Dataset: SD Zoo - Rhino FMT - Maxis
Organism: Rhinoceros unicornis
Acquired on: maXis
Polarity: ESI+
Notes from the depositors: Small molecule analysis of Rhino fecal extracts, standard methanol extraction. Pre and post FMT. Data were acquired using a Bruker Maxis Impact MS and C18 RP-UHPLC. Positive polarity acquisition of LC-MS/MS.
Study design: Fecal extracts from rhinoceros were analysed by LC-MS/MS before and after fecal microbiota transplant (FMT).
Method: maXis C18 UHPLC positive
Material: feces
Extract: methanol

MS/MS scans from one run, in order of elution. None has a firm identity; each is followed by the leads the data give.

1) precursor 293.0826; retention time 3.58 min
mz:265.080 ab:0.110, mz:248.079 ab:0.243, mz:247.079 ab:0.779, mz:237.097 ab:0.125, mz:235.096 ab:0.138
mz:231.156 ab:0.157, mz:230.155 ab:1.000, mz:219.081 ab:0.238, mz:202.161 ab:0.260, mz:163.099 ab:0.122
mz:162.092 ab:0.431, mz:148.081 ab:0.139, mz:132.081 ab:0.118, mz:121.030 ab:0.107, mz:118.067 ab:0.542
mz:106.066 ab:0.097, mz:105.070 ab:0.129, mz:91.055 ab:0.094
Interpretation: Best ion formula, uncertain: C18H13O4+. A better scan would help confirm this.

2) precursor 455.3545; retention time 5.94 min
mz:286.247 ab:0.166, mz:285.242 ab:1.000 C17H33O3+ (C13H14 lost), mz:283.230 ab:0.124 C17H31O3+ (C13H16 lost), mz:203.179 ab:0.153 C15H23+, mz:191.180 ab:0.106 C14H23+
mz:190.168 ab:0.080, mz:189.164 ab:0.278 C14H21+, mz:187.150 ab:0.125 C14H19+, mz:173.024 ab:0.061, mz:161.132 ab:0.108
mz:155.010 ab:0.123, mz:147.119 ab:0.090 C11H15+, mz:123.083 ab:0.078 C8H11O+, mz:123.043 ab:0.062, mz:107.087 ab:0.070 C8H11+
mz:98.989 ab:0.061, mz:95.084 ab:0.069, mz:81.072 ab:0.067 C6H9+
Interpretation: Best ion formula, uncertain: C30H47O3+.

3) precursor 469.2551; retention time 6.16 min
mz:467.260 ab:0.053, mz:300.258 ab:0.065, mz:299.259 ab:0.307 C18H35O3+ (C3H7O6P lost), mz:298.248 ab:0.166, mz:297.243 ab:1.000 C18H33O3+ (C3H9O6P lost)
mz:296.261 ab:0.126, mz:295.157 ab:0.072, mz:251.126 ab:0.048, mz:250.257 ab:0.084, mz:243.232 ab:0.055 C15H31O2+
mz:241.213 ab:0.062, mz:237.110 ab:0.053, mz:235.131 ab:0.051, mz:209.078 ab:0.066, mz:207.102 ab:0.078 C12H15O3+
mz:155.013 ab:0.052, mz:123.042 ab:0.100, mz:121.101 ab:0.057 C9H13+
Interpretation: Likely the lipid LPG 15:1 (C21H41O9P, [M+H]+).

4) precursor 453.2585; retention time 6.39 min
mz:451.222 ab:0.092, mz:397.197 ab:0.115 C17H34O8P+ (C4H8 lost), mz:326.262 ab:0.111, mz:314.275 ab:0.132, mz:313.275 ab:1.000 C19H37O3+ (C2H5O5P lost)
mz:282.280 ab:0.146, mz:239.235 ab:0.101, mz:233.152 ab:0.151 C15H21O2+, mz:201.164 ab:0.113 C15H21+, mz:187.148 ab:0.192 C14H19+
mz:175.150 ab:0.087 C13H19+, mz:173.133 ab:0.101 C13H17+, mz:161.133 ab:0.140 C12H17+, mz:155.010 ab:0.113 C3H8O5P+, mz:149.132 ab:0.090 C11H17+
mz:145.104 ab:0.089, mz:135.115 ab:0.085, mz:123.042 ab:0.109
Interpretation: C21H42O8P+; most likely C21H41O8P as [M+H]+. No structure assigned. Class: Glycerophospholipids. A better scan would help confirm this.

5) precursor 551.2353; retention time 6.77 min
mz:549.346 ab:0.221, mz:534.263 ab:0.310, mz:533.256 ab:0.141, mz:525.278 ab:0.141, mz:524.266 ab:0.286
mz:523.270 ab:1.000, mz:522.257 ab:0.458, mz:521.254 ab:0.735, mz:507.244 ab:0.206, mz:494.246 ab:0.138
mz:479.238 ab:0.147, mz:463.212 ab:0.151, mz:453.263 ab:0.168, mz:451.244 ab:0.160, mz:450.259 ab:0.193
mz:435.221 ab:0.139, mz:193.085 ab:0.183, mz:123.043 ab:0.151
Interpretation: Losses from the precursor: CO2 to 507.244, H3PO4 to 453.263.

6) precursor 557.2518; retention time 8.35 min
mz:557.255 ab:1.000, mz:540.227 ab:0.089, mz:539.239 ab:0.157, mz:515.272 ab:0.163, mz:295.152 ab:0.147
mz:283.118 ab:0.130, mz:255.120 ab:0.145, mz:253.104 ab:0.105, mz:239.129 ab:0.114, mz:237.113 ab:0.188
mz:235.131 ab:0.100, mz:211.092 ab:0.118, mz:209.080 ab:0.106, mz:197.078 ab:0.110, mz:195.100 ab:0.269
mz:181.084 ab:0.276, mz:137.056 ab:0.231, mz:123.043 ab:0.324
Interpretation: Ranked ion formulas (unconfirmed): C29H37N2O9+, score 0.40. Losses from the precursor: NH3 to 540.227, H2O to 539.239.

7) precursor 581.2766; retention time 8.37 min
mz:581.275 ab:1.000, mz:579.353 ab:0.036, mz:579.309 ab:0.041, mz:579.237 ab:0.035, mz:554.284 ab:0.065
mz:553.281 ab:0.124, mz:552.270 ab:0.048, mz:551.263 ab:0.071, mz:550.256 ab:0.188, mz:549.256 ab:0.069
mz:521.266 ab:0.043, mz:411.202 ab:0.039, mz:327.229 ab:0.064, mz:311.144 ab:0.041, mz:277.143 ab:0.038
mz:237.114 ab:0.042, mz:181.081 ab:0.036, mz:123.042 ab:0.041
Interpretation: Losses from the precursor: CO to 553.281, CH4O to 549.256.

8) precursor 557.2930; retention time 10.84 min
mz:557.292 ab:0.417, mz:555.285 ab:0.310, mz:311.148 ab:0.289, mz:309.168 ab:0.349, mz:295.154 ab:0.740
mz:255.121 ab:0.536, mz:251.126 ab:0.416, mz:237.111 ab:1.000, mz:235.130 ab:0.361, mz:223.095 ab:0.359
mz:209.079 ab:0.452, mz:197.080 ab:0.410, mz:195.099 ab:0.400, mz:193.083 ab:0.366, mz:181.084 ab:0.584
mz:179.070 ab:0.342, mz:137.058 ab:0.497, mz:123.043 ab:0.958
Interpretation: Ranked ion formulas (unconfirmed): C26H46NaO11+, score 0.15.

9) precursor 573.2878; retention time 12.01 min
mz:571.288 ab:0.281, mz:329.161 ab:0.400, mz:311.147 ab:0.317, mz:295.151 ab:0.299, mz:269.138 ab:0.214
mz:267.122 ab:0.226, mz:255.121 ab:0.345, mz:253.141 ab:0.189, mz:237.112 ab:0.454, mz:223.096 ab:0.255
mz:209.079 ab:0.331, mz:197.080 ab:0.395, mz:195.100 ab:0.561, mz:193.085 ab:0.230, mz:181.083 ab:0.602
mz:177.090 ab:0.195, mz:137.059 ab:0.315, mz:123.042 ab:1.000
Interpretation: Ranked ion formulas (unconfirmed): C26H46NaO12+, score 0.10.
